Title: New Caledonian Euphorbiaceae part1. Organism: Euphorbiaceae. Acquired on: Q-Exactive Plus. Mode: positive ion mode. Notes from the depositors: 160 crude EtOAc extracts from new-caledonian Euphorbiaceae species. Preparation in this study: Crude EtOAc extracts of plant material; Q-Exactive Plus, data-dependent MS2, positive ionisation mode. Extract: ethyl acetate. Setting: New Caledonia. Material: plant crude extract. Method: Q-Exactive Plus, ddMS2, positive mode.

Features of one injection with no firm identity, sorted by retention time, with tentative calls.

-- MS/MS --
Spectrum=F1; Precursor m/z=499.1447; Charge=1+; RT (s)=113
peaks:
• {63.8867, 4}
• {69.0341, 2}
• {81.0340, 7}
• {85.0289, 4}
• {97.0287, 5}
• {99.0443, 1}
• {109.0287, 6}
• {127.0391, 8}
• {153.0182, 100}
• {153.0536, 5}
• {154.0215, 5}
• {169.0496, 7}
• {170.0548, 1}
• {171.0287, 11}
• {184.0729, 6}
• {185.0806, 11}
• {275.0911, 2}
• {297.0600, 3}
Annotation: Low-mass fragments fit 109.0287 C6H5O2+, 97.0287 C5H5O2+, 81.0340 C5H5O+.

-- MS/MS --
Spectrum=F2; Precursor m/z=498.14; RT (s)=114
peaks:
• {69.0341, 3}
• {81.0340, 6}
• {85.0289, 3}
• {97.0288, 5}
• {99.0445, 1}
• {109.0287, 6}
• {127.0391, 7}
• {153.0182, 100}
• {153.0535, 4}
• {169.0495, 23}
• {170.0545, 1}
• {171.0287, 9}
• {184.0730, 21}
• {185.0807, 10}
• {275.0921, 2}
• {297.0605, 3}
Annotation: Low-mass fragments fit 127.0391 C6H7O3+, 109.0287 C6H5O2+, 97.0288 C5H5O2+, 81.0340 C5H5O+.

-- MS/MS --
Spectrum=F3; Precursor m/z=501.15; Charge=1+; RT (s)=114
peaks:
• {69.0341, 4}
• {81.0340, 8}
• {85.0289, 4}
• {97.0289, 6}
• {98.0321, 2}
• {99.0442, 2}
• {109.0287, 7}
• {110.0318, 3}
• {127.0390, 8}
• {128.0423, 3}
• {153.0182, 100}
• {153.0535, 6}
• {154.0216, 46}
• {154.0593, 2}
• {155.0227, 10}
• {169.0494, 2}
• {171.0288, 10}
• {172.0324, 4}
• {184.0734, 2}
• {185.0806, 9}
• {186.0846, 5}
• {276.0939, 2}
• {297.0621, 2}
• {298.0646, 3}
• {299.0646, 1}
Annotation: Low-mass fragments fit 109.0287 C6H5O2+, 97.0289 C5H5O2+, 81.0340 C5H5O+.

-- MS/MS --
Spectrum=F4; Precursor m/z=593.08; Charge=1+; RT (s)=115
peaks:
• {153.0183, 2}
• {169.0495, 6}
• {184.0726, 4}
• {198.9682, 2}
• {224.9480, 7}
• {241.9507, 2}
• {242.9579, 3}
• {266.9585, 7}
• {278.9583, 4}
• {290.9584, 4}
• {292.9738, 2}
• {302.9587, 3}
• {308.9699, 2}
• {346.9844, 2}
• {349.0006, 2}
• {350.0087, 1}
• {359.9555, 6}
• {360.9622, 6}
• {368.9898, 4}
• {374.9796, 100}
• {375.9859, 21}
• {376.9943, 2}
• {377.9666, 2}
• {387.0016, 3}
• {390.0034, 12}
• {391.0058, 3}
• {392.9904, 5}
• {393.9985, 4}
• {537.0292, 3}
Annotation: Likely inorganic or metal-containing ion. (p = 0.80)

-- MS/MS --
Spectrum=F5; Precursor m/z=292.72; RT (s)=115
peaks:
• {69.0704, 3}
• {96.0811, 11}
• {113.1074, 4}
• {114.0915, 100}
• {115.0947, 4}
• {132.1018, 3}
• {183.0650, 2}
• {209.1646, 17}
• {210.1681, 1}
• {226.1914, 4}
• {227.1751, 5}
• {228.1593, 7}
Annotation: No annotation.

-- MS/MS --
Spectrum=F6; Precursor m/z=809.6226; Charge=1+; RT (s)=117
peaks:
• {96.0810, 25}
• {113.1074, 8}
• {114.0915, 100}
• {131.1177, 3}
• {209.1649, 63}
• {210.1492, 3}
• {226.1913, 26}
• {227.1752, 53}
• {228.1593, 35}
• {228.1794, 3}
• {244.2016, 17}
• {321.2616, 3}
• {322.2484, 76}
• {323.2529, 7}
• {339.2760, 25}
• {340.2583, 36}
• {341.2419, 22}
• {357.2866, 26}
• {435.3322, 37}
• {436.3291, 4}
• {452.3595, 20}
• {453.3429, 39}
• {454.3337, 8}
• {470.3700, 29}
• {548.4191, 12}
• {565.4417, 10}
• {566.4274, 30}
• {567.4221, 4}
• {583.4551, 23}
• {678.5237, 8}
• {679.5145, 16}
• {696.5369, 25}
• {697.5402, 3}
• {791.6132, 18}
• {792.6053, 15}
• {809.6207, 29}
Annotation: Low-mass fragments fit 114.0915 C6H12NO+, 113.1074 C6H13N2+, 96.0810 C6H10N+.

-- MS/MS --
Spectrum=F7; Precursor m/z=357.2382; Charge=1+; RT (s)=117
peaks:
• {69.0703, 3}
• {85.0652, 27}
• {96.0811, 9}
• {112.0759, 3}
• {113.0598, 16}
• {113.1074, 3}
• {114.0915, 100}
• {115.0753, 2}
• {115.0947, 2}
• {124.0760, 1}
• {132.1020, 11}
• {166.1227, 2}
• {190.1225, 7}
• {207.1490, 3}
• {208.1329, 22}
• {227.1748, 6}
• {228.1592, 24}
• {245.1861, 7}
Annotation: Low-mass fragments fit 96.0811 C6H10N+, 85.0652 C5H9O+.

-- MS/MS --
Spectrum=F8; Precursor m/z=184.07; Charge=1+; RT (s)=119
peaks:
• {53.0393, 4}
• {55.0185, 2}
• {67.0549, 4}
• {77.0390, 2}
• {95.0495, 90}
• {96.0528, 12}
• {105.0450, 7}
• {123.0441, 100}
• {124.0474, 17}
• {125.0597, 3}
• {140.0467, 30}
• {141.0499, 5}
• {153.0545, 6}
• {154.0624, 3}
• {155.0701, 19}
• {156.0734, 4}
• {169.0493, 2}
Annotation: Low-mass fragments fit 105.0450 C6H5N2+.

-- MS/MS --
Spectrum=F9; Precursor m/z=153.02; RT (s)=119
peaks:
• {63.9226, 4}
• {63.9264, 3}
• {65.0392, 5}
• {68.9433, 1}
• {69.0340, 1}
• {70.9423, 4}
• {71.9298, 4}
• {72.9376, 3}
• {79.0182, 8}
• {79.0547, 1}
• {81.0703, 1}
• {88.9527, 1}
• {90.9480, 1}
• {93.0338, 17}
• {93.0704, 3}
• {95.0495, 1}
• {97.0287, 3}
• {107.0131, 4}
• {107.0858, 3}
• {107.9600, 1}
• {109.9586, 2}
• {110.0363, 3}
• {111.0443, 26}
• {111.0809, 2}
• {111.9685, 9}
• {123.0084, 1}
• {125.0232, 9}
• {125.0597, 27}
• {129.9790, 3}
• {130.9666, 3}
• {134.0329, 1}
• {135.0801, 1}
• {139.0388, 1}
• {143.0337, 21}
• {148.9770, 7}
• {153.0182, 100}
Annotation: Low-mass fragments fit 97.0287 C5H5O2+, 93.0338 C6H5O+, 79.0182 C5H3O+, 65.0392 C5H5+.

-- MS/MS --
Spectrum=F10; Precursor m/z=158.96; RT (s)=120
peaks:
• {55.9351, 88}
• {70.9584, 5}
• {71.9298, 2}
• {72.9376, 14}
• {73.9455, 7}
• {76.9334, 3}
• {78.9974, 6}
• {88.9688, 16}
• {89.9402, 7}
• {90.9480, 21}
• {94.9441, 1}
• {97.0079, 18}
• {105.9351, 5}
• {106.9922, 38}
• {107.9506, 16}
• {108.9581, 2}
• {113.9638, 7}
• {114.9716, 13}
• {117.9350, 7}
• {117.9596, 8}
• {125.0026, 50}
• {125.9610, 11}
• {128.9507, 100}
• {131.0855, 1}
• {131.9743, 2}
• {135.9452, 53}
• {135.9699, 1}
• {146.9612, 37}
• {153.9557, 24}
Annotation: Likely inorganic or metal-containing ion. (p = 0.80)

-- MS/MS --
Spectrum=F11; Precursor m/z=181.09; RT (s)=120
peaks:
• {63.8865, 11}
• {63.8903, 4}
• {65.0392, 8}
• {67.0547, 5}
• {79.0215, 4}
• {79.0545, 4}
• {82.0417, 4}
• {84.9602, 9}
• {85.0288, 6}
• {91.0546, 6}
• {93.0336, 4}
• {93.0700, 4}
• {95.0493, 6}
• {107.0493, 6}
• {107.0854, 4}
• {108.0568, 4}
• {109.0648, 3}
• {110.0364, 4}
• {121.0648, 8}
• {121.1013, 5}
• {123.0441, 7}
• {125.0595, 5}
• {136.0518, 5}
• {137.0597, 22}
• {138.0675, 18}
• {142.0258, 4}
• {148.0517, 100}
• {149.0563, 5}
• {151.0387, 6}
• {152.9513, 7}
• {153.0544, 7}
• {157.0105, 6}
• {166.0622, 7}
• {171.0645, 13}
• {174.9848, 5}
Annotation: No confident match or formula.

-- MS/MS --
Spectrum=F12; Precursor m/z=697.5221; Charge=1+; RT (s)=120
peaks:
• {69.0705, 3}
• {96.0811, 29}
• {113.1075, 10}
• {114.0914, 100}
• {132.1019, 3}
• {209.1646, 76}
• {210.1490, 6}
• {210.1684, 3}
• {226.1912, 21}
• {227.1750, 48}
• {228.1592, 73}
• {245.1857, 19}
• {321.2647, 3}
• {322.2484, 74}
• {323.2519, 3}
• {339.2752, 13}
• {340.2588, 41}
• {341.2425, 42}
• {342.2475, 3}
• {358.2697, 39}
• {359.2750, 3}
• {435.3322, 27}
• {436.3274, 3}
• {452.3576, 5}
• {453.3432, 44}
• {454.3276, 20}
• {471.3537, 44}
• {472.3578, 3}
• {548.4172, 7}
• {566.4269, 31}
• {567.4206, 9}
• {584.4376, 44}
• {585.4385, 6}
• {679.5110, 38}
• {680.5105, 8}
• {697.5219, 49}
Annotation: Low-mass fragments fit 113.1075 C6H13N2+, 96.0811 C6H10N+.

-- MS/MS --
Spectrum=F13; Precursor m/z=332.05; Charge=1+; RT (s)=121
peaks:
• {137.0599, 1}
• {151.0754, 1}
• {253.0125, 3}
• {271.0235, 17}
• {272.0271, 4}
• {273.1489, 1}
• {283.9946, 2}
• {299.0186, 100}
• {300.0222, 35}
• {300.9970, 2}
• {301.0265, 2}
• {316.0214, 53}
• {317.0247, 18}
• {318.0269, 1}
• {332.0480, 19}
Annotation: Ion formula probably C16H11O8+. The selected precursor is its M+1 isotope peak. (p = 0.55)

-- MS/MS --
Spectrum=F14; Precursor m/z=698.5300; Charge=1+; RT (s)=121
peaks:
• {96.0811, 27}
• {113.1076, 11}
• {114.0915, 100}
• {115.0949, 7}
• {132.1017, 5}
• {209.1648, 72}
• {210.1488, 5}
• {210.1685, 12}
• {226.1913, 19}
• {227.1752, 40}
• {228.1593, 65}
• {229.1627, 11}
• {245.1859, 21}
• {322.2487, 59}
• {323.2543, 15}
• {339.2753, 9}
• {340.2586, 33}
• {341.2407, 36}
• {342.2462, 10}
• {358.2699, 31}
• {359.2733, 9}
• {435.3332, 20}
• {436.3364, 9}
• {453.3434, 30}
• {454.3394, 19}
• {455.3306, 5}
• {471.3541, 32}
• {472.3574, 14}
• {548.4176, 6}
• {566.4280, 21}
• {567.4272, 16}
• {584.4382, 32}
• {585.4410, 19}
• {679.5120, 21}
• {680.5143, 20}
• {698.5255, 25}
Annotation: Low-mass fragments fit 114.0915 C6H12NO+, 113.1076 C6H13N2+, 96.0811 C6H10N+.

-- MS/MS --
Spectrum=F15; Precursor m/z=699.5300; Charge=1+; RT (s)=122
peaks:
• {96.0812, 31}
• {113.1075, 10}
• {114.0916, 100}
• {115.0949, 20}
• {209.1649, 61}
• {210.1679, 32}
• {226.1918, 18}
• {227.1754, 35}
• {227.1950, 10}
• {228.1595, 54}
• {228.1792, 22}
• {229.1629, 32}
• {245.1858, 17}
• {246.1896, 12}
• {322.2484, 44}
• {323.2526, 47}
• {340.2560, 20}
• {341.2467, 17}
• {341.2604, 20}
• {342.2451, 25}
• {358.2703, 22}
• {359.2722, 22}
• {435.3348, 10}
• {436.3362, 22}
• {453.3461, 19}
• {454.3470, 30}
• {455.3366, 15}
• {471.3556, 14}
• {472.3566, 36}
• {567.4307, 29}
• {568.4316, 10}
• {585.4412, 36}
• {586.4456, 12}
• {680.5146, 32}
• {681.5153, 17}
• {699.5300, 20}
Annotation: [M+H]+ of C36H68N6O7; best candidate, uncertain: NCCCCCC(=O)NCCCCCC(=O)NCCCCCC(=O)NCCCCCC(=O)NCCCCCC(=O)NCCCCCC(=O)O. The selected precursor is its M+2 isotope peak. (p = 0.53)
